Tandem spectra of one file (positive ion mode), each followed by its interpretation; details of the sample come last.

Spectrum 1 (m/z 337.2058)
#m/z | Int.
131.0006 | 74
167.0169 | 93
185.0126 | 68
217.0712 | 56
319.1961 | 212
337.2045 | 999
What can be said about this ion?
Ion formula probably C19H30ClN2O+. A better scan would help confirm this. Retention 480 s.

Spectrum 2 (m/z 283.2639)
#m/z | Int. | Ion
69.0703 | 318 | C5H9+
81.0695 | 467 | C6H9+
82.0716 | 330 | 
83.0849 | 611 | C6H11+
88.0745 | 627 | 
93.0692 | 677 | C7H9+
95.0835 | 657 | 
97.0649 | 657 | C6H9O+
97.1008 | 999 | C7H13+
107.0861 | 503 | C8H11+
121.1014 | 821 | C9H13+
125.0971 | 384 | 
130.1223 | 388 | 
135.1169 | 623 | C10H15+
149.1324 | 797 | C11H17+
163.1451 | 392 | 
Best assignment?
The ion is C18H35O2+. A better scan would help confirm this. Retention 507 s.

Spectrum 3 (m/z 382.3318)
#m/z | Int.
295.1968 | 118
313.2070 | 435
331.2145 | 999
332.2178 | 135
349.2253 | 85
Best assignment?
Ion formula probably C23H44NO3+. Much of the strong signal is not assigned to this ion. Retention 498 s.

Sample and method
Organism or sample type: Mus musculus
Instrument: impact
Preparation in this study: Tissue extracts analysed by C18 reversed-phase UHPLC on a Bruker maXis Impact, positive polarity LC-MS/MS.
Study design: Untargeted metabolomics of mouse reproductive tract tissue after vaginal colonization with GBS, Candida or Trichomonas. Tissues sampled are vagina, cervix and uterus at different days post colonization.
This injection: material: vagina; method: C18 RP-UHPLC positive maXis Impact
